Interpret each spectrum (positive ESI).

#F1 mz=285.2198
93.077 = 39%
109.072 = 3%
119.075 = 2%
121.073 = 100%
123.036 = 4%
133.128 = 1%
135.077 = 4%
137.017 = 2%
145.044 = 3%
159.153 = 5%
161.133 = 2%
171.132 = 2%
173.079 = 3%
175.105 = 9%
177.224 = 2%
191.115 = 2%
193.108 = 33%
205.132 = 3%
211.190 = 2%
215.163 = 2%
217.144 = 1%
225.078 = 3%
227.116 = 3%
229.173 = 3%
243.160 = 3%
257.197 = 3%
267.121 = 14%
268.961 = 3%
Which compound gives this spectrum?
Ion formula C20H29O+; adduct and structure open. This scan alone may not settle the call. Much of the strong signal is not assigned to this ion. Eluted at 3511 s.

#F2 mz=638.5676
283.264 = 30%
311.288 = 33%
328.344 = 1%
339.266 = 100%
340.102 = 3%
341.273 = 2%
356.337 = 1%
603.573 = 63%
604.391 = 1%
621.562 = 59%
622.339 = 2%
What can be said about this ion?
Reads as inorganic or metal-containing ion. Eluted at 3525 s.

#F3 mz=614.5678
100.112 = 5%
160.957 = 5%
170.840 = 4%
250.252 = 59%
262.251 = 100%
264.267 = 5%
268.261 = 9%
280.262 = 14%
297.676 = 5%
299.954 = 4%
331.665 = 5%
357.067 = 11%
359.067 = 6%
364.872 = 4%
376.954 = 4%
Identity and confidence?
Ion formula probably C37H76NO5+. This scan alone may not settle the call. Eluted at 3495 s.
Peaks:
- 280.262 C18H34NO+
- 268.261 C17H34NO+
- 264.267 C18H34N+
- 262.251 C18H32N+
- 250.252 C17H32N+

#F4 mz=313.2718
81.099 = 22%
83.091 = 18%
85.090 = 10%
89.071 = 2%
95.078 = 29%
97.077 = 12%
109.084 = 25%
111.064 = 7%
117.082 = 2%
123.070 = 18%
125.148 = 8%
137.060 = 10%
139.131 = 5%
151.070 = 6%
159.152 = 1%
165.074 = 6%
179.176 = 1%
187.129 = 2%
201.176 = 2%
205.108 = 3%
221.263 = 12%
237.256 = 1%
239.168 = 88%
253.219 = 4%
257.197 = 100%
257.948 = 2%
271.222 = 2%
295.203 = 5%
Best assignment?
Ion formula probably C19H37O3+. This scan alone may not settle the call. Much of the strong signal is not assigned to this ion. Eluted at 3495 s.

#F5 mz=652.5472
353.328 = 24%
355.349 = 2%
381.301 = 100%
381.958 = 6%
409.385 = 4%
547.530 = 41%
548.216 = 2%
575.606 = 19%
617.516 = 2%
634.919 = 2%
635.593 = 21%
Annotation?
Ion formula C39H74NO6+; adduct and structure open. This scan alone may not settle the call. Eluted at 3497 s.

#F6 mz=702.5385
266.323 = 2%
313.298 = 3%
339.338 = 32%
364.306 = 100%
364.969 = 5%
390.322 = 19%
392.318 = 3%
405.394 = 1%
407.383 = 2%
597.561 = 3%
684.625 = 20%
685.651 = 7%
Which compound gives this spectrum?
Ion formula probably C39H77NO7P+. Eluted at 3460 s.

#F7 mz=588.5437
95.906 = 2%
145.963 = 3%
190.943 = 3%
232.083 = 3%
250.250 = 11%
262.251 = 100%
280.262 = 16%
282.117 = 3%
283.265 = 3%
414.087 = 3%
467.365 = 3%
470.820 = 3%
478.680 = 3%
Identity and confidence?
Formula candidates: C35H75NO3P+ (score 0.13, explains 46%). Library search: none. Eluted at 3503 s.

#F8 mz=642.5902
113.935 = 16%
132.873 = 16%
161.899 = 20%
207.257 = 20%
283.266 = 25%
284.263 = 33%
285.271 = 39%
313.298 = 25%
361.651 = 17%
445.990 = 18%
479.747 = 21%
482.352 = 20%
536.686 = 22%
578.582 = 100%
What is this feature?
Ion formula probably C39H78NO5+. The selected precursor is its M+2 isotope peak. Eluted at 3521 s.

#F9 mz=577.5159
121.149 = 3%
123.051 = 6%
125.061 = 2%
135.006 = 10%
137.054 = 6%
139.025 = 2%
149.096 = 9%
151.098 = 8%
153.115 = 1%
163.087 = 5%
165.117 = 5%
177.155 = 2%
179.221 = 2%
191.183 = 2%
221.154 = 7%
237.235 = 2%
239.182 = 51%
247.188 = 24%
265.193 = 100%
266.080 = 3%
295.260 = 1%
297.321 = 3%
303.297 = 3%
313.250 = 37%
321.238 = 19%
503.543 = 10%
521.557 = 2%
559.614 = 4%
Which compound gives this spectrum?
C37H69O4+; most likely C37H70O5 as [M+H-H2O]+. No structure assigned. This scan alone may not settle the call. Eluted at 3509 s.
Peaks:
- 313.250 C22H33O+
- 265.193 C20H25+
- 247.188 C13H27O4+
- 149.096 C10H13O+

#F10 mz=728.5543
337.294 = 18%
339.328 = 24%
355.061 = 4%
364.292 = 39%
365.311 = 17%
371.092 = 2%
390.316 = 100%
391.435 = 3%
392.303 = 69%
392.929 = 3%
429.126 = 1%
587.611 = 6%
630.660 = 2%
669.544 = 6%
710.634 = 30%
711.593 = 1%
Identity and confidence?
C41H79NO7P+; most likely C41H78NO7P as [M+H]+. No structure assigned. This scan alone may not settle the call. Eluted at 3488 s.
Peaks:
- 390.316 C28H40N+

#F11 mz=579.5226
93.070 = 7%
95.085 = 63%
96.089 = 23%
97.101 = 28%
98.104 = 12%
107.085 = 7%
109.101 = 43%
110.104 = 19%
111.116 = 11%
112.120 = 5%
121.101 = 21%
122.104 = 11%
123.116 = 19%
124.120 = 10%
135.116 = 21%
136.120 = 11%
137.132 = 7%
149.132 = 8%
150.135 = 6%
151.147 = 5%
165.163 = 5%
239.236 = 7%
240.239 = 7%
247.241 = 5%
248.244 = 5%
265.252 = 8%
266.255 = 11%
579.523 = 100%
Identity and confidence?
Low-mass fragments fit 165.163 C12H21+, 151.147 C11H19+, 149.132 C11H17+, 137.132 C10H17+, 135.116 C10H15+, 123.116 C9H15+, 121.101 C9H13+, 111.116 C8H15+, 109.101 C8H13+, 107.085 C8H11+, 97.101 C7H13+, 95.085 C7H11+, 93.070 C7H9+. No confident formula. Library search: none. Eluted at 3516 s.

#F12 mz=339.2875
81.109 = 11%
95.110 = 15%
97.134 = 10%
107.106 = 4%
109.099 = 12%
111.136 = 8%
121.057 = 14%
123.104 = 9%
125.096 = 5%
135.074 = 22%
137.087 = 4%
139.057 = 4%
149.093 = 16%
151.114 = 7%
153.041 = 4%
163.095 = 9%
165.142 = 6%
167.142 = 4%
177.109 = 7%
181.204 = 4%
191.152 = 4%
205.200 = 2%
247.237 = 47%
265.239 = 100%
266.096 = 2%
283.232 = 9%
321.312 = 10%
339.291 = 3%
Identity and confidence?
Ion formula C21H39O3+; adduct and structure open. This scan alone may not settle the call. Much of the strong signal is not assigned to this ion. Eluted at 3513 s.

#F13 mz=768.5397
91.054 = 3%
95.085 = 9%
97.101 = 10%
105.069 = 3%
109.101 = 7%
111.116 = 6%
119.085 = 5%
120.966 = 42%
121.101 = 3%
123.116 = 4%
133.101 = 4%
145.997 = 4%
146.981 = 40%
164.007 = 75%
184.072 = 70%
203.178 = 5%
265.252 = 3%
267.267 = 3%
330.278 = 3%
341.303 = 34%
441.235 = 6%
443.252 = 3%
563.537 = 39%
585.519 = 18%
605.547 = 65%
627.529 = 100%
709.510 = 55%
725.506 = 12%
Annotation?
Low-mass fragments fit 111.116 C8H15+, 109.101 C8H13+, 97.101 C7H13+, 95.085 C7H11+. No confident formula. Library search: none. Eluted at 3445 s.

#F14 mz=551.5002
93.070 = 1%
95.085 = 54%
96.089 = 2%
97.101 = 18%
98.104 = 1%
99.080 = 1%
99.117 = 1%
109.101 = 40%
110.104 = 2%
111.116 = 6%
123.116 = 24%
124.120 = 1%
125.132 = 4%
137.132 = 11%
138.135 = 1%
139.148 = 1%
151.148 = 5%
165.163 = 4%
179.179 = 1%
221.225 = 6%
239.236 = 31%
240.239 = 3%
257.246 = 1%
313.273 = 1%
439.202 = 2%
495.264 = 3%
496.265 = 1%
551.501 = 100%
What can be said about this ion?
Ion formula C35H67O4+; adduct and structure open. Class: Glycerolipids. Eluted at 3492 s.
Peaks:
- 551.501 precursor
- 239.236 C16H31O+
- 221.225 C16H29+
- 165.163 C12H21+
- 151.148 C11H19+
- 137.132 C10H17+
- 125.132 C9H17+
- 123.116 C9H15+
- 111.116 C8H15+
- 109.101 C8H13+
- 97.101 C7H13+
- 95.085 C7H11+

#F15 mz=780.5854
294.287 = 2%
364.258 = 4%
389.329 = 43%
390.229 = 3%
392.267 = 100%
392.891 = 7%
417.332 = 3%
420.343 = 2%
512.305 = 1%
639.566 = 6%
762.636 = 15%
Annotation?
A weak lead: PE O-40:5, C45H82NO7P, [M+H]+. This scan alone may not settle the call. Eluted at 3520 s.
Peaks:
- 639.566 C43H75O3+
- 389.329 C25H43NO2+•
- 364.258 C18H39NO4P+

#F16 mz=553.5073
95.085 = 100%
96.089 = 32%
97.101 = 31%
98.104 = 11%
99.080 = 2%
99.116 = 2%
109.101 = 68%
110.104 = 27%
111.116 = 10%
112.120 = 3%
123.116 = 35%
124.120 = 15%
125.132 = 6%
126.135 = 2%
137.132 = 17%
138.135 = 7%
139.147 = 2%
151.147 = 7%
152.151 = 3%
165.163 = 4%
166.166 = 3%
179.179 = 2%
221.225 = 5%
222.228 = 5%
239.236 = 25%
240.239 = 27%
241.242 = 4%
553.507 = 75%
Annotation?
Low-mass fragments fit 151.147 C11H19+, 137.132 C10H17+, 125.132 C9H17+, 123.116 C9H15+, 111.116 C8H15+, 109.101 C8H13+, 97.101 C7H13+, 95.085 C7H11+. No confident formula. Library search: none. Eluted at 3504 s.

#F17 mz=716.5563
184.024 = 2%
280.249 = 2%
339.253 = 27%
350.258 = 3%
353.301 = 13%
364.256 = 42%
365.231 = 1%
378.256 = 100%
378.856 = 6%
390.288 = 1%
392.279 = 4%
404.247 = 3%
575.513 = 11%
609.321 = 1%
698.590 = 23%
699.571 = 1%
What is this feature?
C40H79NO7P+; most likely C40H78NO7P as [M+H]+. No structure assigned. This scan alone may not settle the call. Eluted at 3440 s.
Peaks:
- 575.513 C34H72O4P+
- 339.253 C20H35O4+

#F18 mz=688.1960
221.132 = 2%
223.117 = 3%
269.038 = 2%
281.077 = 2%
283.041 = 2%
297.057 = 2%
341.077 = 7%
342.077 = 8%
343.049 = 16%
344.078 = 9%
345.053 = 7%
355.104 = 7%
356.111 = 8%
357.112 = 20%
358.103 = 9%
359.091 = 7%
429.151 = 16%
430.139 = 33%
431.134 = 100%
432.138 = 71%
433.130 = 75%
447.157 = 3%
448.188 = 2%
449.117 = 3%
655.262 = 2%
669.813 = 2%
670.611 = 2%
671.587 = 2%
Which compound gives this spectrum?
Formula candidates: C29H39NO16P+ (score 0.17, explains 98%). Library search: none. Eluted at 3508 s.

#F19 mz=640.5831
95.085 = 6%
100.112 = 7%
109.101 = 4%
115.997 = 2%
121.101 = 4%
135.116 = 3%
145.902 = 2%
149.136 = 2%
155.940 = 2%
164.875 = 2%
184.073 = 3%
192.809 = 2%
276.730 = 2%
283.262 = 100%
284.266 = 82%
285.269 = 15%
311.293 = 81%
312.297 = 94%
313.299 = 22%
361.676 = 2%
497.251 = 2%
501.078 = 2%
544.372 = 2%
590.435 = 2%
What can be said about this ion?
Ion formula probably C39H78NO5+. Eluted at 3510 s.

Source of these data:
Species: Mus musculus
Acquired on: LTQ Orbitrap Velos Pro
Preparation in this study: Lung homogenized in ammonium bicarbonate; MPLEx chloroform/methanol extraction, lipid (organic) phase analysed by LC-MS/MS on LTQ Orbitrap Velos Pro, positive mode.
Time: 2 days
Material: lung
Method: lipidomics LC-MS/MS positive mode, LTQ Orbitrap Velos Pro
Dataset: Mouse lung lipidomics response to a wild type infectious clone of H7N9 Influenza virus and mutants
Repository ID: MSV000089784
